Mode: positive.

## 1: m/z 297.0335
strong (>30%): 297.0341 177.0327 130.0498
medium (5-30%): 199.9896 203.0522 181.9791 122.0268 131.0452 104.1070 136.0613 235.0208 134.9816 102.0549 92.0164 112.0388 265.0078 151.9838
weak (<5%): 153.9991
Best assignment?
Best ion formula, uncertain: C7H15NaO9P+. This ion alone may not settle the call. Retention 18 s.

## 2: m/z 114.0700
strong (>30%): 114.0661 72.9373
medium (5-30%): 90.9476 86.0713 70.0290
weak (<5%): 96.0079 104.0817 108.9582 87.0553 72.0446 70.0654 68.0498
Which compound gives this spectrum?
No confident match or formula. Retention 19 s.

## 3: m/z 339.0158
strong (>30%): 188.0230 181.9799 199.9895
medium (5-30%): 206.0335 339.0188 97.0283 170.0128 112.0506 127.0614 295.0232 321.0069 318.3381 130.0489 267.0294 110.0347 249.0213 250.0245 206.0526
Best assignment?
Fragments with one fitting formula: 112.0506 C4H6N3O+, 110.0347 C4H4N3O+, 97.0283 C5H5O2+. Retention 20 s.

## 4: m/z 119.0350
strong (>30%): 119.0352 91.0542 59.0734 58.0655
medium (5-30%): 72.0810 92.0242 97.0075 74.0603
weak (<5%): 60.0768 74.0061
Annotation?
Best ion formula, uncertain: C5H3N4+. This ion alone may not settle the call. Retention 21 s.

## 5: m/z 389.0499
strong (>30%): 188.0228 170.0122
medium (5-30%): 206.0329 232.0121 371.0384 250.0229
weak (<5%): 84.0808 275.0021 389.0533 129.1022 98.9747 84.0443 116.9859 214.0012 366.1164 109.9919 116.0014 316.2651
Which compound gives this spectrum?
Tentative formulas, best first: C12H14N4O9P+ (88% of fragment height). Retention 21 s.

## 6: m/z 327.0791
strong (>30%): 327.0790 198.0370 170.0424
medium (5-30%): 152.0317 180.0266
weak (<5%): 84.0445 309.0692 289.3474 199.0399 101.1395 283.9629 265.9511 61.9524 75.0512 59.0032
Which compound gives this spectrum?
Main product ions: 198.0370 C6H9NNaO5+, 170.0424 C5H9NNaO4+. Likely spaglumic acid, CC(=O)NC(CC(=O)O)C(=O)NC(CCC(=O)O)C(=O)O or a close isomer (C11H16N2O8, [M+Na]+). Likely class: Carboxylic acids and derivatives. Retention 22 s.
Structure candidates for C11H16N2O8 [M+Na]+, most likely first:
  spaglumic acid, CC(=O)NC(CC(=O)O)C(=O)NC(CCC(=O)O)C(=O)O 0.82
  CC(=O)NC(CC(=O)NC(CCC(=O)O)C(=O)O)C(=O)O 0.09
  other 0.09

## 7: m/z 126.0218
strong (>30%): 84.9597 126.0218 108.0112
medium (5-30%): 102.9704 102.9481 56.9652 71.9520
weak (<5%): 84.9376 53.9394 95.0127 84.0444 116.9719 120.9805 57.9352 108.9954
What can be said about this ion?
[M+H]+ of C2H7NO3S: Taurine, NCCS(=O)(=O)O. Retention 24 s.

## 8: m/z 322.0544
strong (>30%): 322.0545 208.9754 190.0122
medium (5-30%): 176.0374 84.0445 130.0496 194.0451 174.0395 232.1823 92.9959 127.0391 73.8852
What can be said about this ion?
Neutral losses: C5H8O4 to 190.0122. Fragments with one fitting formula: 174.0395 C6H8NO5+, 130.0496 C5H8NO3+, 127.0391 C6H7O3+, 84.0445 C4H6NO+. Possible markers: 84.0445 (glutamate or glutamine fragment). Retention 24 s.

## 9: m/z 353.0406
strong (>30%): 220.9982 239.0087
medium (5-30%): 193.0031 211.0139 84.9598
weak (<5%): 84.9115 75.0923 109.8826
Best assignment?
Tentative formulas, best first: C9H15N4O7P2+ (76% of fragment height). Neutral losses: C5H8O4 to 220.9982. Retention 25 s.

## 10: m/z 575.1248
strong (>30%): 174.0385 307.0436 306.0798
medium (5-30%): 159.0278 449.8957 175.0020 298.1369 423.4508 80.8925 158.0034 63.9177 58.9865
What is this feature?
Not annotated. Retention 25 s.

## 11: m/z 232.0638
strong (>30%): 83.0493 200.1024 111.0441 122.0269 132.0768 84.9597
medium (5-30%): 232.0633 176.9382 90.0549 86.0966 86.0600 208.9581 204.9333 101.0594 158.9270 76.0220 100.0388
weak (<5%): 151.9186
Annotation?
Fragments with one fitting formula: 111.0441 C6H7O2+, 101.0594 C5H9O2+, 100.0388 C4H6NO2+, 90.0549 C3H8NO2+, 86.0966 C5H12N+, 86.0600 C4H8NO+, 83.0493 C5H7O+. Retention 26 s.

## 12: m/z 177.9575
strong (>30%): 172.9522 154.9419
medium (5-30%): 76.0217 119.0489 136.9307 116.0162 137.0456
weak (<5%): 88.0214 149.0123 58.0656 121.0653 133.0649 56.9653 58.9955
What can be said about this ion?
Reads as inorganic or metal-containing ion. Retention 26 s.

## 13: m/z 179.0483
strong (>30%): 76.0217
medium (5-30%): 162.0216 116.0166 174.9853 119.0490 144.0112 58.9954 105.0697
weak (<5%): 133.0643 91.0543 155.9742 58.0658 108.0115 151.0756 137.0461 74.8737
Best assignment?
Peaks explained: 162.0216 C5H8NO3S+, 144.0112 C5H6NO2S+, 116.0166 C4H6NOS+, 76.0217 C2H6NS+. Likely Cys-gly, NC(CS)C(=O)NCC(=O)O or a close isomer (C5H10N2O3S, [M+H]+). Retention 27 s.
Structure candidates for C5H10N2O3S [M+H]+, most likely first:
  Cys-gly, NC(CS)C(=O)NCC(=O)O 0.43
  other 0.57

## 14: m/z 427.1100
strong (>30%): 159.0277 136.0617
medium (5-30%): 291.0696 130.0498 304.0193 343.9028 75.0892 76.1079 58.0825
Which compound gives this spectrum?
Fragments with one fitting formula: 136.0617 C5H6N5+, 130.0498 C5H8NO3+. Possible markers: 136.0617 (protonated adenine). Retention 27 s.

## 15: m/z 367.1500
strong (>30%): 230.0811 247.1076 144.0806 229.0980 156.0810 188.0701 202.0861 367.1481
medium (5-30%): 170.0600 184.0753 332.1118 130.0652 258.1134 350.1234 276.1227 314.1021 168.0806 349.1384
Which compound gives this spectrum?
Fragments: 247.1076 C13H15N2O3+, 230.0811 C13H12NO3+. Likely 1-beta-D-Glucopyranosyl-L-tryptophan, NC(Cc1cn(C2OC(CO)C(O)C(O)C2O)c2ccccc12)C(=O)O or a close isomer (C17H22N2O7, [M+H]+). Retention 27 s.
Structure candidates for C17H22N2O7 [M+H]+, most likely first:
  Tryptophan 2-C-mannoside, NC(Cc1c(C2OC(CO)C(O)C(O)C2O)[nH]c2ccccc12)C(=O)O 0.30
  O=C(O)C1Cc2c([nH]c3ccccc23)C(C(O)C(O)C(O)C(O)CO)N1 0.12
  1-beta-D-Glucopyranosyl-L-tryptophan, NC(Cc1cn(C2OC(CO)C(O)C(O)C2O)c2ccccc12)C(=O)O 0.10
  other 0.48

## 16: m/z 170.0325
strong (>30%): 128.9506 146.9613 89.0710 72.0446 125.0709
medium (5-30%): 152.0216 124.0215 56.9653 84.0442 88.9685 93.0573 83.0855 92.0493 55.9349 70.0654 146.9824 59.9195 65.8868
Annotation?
Reads as inorganic or metal-containing ion. Retention 28 s.

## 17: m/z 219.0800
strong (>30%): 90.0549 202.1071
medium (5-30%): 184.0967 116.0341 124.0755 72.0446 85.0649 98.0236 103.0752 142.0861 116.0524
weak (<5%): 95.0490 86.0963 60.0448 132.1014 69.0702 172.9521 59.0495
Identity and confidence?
Ion C8H15N2O3S+, likely [M+H]+ of C8H14N2O3S; structure open. Likely class: Carboxylic acids and derivatives. A better scan would help confirm this. Retention 32 s.

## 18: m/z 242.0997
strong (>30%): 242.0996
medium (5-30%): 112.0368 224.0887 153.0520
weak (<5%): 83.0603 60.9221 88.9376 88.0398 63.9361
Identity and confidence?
Main product ions: 224.0887 C9H15NNaO4+, 112.0368 C3H7NNaO2+. Likely pantothenic acid, CC(C)(CO)C(O)C(=O)NCCC(=O)O (C9H17NO5, [M+Na]+). Retention 32 s.
Structure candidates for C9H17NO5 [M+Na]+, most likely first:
  pantothenic acid, CC(C)(CO)C(O)C(=O)NCCC(=O)O 0.85
  other 0.15

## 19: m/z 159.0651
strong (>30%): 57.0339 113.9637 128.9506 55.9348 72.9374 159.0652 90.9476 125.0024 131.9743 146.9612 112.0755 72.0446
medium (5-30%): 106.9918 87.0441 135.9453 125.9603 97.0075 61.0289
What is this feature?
Fragments: 87.0441 C4H7O2+, 61.0289 C2H5O2+, 57.0339 C3H5O+. Best ion formula, uncertain: C7H11O4+. Much of the strong signal is not assigned to this ion. Retention 33 s.

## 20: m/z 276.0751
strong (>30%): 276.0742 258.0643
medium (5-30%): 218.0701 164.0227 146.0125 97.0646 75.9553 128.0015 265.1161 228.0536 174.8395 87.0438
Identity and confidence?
Reads as metal adduct ion. Retention 33 s.

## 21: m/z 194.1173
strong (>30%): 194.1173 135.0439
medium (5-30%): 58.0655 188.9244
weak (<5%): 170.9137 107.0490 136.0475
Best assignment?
[M]+ of C11H16NO2; a weak lead is (4-carboxyphenyl)methyl-trimethylazanium, C[N+](C)(C)Cc1ccc(C(=O)O)cc1 or something close to it. Likely class: Benzene and substituted derivatives. Retention 34 s.
Structure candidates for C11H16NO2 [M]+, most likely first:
  (4-carboxyphenyl)methyl-trimethylazanium, C[N+](C)(C)Cc1ccc(C(=O)O)cc1 0.39
  (3-carboxyphenyl)methyl-trimethylazanium, C[N+](C)(C)Cc1cccc(C(=O)O)c1 0.03
  other 0.58

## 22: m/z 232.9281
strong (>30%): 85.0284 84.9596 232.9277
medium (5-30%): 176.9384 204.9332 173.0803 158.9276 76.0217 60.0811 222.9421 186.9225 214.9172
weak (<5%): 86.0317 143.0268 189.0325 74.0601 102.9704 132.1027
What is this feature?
Reads as inorganic or metal-containing ion. Retention 36 s.

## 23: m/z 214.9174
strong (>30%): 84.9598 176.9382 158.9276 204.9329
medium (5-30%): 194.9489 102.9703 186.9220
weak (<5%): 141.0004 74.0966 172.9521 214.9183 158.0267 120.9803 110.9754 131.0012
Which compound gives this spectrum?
Reads as inorganic or metal-containing ion. Retention 37 s.

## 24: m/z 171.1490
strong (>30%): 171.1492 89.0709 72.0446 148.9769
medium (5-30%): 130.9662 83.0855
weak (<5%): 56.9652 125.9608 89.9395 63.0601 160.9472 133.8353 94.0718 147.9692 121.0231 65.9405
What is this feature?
Fragments: 89.0709 C3H9N2O+, 83.0855 C6H11+, 72.0446 C3H6NO+. [M+H]+ of C9H18N2O; best candidate, uncertain: 3-Cyclohexyl-1,1-dimethylurea, CN(C)C(=O)NC1CCCCC1. Retention 38 s.
Structure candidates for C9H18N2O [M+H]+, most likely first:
  3-Cyclohexyl-1,1-dimethylurea, CN(C)C(=O)NC1CCCCC1 0.58
  other 0.42

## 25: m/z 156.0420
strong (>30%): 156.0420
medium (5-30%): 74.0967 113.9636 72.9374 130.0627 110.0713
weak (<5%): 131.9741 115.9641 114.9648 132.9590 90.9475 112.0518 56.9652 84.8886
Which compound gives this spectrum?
Reads as inorganic or metal-containing ion. A better scan would help confirm this. Retention 38 s.

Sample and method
Source: Mus musculus
Acquired on: Q Exactive
Preparation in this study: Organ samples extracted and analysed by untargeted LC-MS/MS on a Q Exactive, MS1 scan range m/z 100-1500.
Study design: Mice received a single intraperitoneal dose of ampicillin, vancomycin or PBS control, and organs were sampled 1 or 6 days later. This dataset holds non-gut and urogenital organ samples, analysed by untargeted LC-MS/MS to see how antibiotics change the metabolome across the body.
Sex: female
Material: brain
Title: ABX 3D Mouse Plates 22-28
